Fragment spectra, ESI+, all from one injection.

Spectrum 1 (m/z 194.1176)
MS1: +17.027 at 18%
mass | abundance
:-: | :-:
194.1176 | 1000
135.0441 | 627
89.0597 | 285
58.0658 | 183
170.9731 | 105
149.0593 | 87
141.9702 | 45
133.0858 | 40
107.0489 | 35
Neutral losses: C2H7N to 149.0593, C3H9N to 135.0441. By mass alone: 107.0489 C7H7O+, 89.0597 C4H9O2+. Often a marker: 89.0597 (polyethylene glycol unit); isomers are possible. No confident formula. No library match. Retention 5.3 min. Energy setting: 30.

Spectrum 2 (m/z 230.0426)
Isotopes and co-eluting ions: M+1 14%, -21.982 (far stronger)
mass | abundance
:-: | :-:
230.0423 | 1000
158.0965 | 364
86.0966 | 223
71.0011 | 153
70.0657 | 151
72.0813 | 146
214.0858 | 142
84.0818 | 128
Best ion formula, uncertain: C10H9NNaO4+. This ion alone may not settle the call. Retention 5.2 min. Energy setting: 30.

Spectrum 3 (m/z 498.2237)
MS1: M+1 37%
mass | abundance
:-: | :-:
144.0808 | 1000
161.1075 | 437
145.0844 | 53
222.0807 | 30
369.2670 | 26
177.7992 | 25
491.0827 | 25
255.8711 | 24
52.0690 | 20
Tentative formulas, best first: C26H32N3O7+, score 0.62; C27H36N3O2S2+, score 0.08. Top candidate: [M+H]+ of C26H31N3O7. Under C26H32N3O7+: fragments: 161.1075 C10H13N2+, 144.0808 C10H10N+. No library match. Retention 5.0 min. Energy setting: 30.

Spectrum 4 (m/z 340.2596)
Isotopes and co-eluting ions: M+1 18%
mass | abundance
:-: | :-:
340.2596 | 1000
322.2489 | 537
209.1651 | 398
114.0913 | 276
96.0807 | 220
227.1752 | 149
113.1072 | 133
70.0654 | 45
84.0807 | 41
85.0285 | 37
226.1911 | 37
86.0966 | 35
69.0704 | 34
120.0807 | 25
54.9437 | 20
Likely O=C1CCCCCNC(=O)CCCCCNC(=O)CCCCCN1 (C18H33N3O3, [M+H]+). Class: Lactams. Retention 5.9 min. Energy setting: 30.
Fragment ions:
m/z 340.2596 C18H34N3O3+ (precursor)
m/z 322.2489 C18H32N3O2+
m/z 227.1752 C12H23N2O2+
m/z 226.1911 C12H24N3O+
m/z 209.1651 C12H21N2O+
m/z 120.0807 C8H10N+
m/z 114.0913 C6H12NO+
m/z 113.1072 C6H13N2+
m/z 96.0807 C6H10N+
m/z 86.0966 C5H12N+
m/z 85.0285 C4H5O2+
m/z 84.0807 C5H10N+
m/z 70.0654 C4H8N+
m/z 69.0704 C5H9+
Candidates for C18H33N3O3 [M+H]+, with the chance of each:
O=C1CCCCCNC(=O)CCCCCNC(=O)CCCCCN1, p=0.75
none of these, p=0.25

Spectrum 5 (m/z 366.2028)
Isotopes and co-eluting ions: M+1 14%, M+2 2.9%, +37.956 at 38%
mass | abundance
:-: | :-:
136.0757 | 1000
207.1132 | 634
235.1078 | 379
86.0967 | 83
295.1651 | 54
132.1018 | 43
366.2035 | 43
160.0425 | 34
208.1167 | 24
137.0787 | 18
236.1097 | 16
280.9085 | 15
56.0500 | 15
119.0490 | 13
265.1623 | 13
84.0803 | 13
Tentatively Ala-Tyr-Leu, CC(C)CC(NC(=O)C(Cc1ccc(O)cc1)NC(=O)C(C)N)C(=O)O or a related isomer (C18H27N3O5, [M+H]+). Retention 6.1 min. Energy setting: 30.
Fragment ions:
m/z 366.2035 C18H28N3O5+ (precursor)
m/z 295.1651 C15H23N2O4+
m/z 235.1078 C12H15N2O3+
m/z 207.1132 C11H15N2O2+
m/z 136.0757 C8H10NO+
m/z 132.1018 C6H14NO2+
m/z 86.0967 C5H12N+

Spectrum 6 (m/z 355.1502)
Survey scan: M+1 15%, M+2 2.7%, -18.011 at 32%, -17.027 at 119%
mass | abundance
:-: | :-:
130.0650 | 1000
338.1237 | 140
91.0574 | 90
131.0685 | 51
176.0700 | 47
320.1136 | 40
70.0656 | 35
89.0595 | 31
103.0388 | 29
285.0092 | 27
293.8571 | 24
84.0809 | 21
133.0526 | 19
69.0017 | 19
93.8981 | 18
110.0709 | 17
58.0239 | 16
Tentatively 1-DL-(Indole-3-acetyl)-myo-inositol, O=C(Cc1c[nH]c2ccccc12)OC1C(O)C(O)C(O)C(O)C1O or a related isomer (C16H19NO7, [M+NH4]+). Class: Indoles and derivatives. Retention 4.8 min. Energy setting: 30.
Fragment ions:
m/z 338.1237 C16H20NO7+
m/z 320.1136 C16H18NO6+
m/z 176.0700 C10H10NO2+
m/z 130.0650 C9H8N+
Candidates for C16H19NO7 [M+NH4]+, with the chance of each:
1-DL-(Indole-3-acetyl)-myo-inositol, O=C(Cc1c[nH]c2ccccc12)OC1C(O)C(O)C(O)C(O)C1O, p=0.29
Iaa-glucose, O=C(Cc1c[nH]c2ccccc12)OC1OC(CO)C(O)C(O)C1O, p=0.03
none of these, p=0.68

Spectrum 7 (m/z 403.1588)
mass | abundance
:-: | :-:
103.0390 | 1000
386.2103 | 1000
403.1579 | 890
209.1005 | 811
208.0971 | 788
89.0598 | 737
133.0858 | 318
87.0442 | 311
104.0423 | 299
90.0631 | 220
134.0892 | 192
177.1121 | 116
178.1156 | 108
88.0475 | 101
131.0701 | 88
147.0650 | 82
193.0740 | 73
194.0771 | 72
Best ion formula, uncertain: C21H24NO7+. The selected precursor is its M+1 isotope peak. The spectrum may be mixed. Retention 6.0 min. Energy setting: 30.

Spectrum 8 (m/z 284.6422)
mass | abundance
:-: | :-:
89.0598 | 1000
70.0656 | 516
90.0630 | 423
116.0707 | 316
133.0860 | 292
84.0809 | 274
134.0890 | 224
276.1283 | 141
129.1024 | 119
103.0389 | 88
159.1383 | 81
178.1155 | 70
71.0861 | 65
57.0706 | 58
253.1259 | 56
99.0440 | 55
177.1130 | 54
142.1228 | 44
By mass alone: 84.0809 C5H10N+, 71.0861 C5H11+, 70.0656 C4H8N+. Often a marker: 84.0809 (lysine or pipecolate immonium), 70.0656 (proline immonium); isomers are possible. No confident formula. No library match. The spectrum may be mixed. Retention 5.1 min. Energy setting: 30.

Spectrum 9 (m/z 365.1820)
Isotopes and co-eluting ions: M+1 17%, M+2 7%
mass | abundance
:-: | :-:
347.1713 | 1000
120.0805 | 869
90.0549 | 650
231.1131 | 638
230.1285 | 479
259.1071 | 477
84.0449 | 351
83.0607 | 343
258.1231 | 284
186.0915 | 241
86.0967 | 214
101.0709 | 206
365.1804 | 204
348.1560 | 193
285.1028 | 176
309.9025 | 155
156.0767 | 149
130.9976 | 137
Tentatively Gln-Phe-Ala, CC(NC(=O)C(Cc1ccccc1)NC(=O)C(N)CCC(N)=O)C(=O)O or a related isomer (C17H24N4O5, [M+H]+). Retention 4.6 min. Energy setting: 30.
Fragment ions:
m/z 365.1804 C17H25N4O5+ (precursor)
m/z 348.1560 C17H22N3O5+
m/z 347.1713 C17H23N4O4+
m/z 259.1071 C14H15N2O3+
m/z 258.1231 C14H16N3O2+
m/z 231.1131 C13H15N2O2+
m/z 230.1285 C13H16N3O+
m/z 186.0915 C12H12NO+
m/z 156.0767 C6H10N3O2+
m/z 130.9976 C4H3O5+
m/z 120.0805 C8H10N+
m/z 101.0709 C4H9N2O+
m/z 90.0549 C3H8NO2+
m/z 86.0967 C5H12N+
m/z 84.0449 C4H6NO+
m/z 83.0607 C4H7N2+
Candidates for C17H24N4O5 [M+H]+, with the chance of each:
Gln-Phe-Ala, CC(NC(=O)C(Cc1ccccc1)NC(=O)C(N)CCC(N)=O)C(=O)O, p=0.26
none of these, p=0.74

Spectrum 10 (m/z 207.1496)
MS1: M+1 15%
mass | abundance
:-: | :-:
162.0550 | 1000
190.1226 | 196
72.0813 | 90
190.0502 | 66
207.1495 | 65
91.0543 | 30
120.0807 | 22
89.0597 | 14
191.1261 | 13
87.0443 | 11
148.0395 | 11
Ion formula C12H19N2O+; adduct and structure open. A better scan would help confirm this. Much of the strong signal is not assigned to this ion. Retention 4.6 min. Energy setting: 30.

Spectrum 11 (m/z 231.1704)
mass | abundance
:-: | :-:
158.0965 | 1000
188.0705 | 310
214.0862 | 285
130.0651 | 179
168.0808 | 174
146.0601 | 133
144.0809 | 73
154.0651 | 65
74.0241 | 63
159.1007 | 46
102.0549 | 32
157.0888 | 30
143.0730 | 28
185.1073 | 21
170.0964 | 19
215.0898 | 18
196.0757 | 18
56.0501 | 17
C11H23N2O3+; most likely C11H22N2O3 as [M+H]+. No structure assigned. Much of the strong signal is not assigned to this ion. The spectrum may be mixed. Retention 5.7 min. Energy setting: 30.

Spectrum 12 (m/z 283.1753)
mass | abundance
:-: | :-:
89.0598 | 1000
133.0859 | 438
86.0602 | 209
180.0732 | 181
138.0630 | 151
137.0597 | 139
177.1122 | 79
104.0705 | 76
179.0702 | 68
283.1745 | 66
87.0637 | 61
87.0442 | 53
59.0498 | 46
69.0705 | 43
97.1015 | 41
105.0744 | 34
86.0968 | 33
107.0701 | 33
[M+H]+ of C12H26O7; best candidate, uncertain: Hexaethylene glycol, OCCOCCOCCOCCOCCOCCO. Class: Organooxygen compounds. The spectrum may be mixed. Retention 6.1 min. Energy setting: 30.
Fragment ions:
m/z 283.1745 C12H27O7+ (precursor)
m/z 177.1122 C8H17O4+
m/z 137.0597 C8H9O2+
m/z 97.1015 C7H13+
m/z 89.0598 C4H9O2+
m/z 87.0442 C4H7O2+
m/z 69.0705 C5H9+
m/z 59.0498 C3H7O+
Candidates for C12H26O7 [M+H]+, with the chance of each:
Hexaethylene glycol, OCCOCCOCCOCCOCCOCCO, p=0.56
none of these, p=0.44

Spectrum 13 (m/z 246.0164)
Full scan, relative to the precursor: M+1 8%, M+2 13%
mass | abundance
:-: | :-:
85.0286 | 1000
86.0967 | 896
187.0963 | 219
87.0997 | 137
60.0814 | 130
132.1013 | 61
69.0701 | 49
Ion formula C10H9KNO4+; adduct and structure open. This ion alone may not settle the call. Retention 5.3 min. Energy setting: 30.

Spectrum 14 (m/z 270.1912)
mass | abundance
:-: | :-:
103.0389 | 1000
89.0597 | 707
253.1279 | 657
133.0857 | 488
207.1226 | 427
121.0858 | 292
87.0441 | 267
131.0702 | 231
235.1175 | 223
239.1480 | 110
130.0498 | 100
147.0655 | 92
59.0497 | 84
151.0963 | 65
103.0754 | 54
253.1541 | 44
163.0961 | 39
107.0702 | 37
Best ion formula, uncertain: C12H24N5O2+. A better scan would help confirm this. The spectrum may be mixed. Retention 4.5 min. Energy setting: 30.

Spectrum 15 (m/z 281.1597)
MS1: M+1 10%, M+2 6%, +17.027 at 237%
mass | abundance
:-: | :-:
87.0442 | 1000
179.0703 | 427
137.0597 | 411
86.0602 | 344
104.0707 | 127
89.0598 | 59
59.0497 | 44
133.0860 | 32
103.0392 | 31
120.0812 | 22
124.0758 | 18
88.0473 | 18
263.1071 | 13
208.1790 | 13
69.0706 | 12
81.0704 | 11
C12H25O7+; most likely C12H24O7 as [M+H]+. No structure assigned. Retention 6.1 min. Energy setting: 30.
Fragment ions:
m/z 179.0703 C10H11O3+
m/z 137.0597 C8H9O2+
m/z 89.0598 C4H9O2+
m/z 87.0442 C4H7O2+
m/z 59.0497 C3H7O+
Candidates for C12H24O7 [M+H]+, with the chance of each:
O=CCOCCOCCOCCOCCOCCO, p=0.04
1,4,7,10,13,16-hexaoxacyclooctadecan-2-ol, OC1COCCOCCOCCOCCOCCO1, p=0.04
CC(=O)OCCOCCOCCOCCOCCO (in silico), p=0.04
none of these, p=0.88

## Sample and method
MS platform: Thermo Scientific Q Exactive Plus
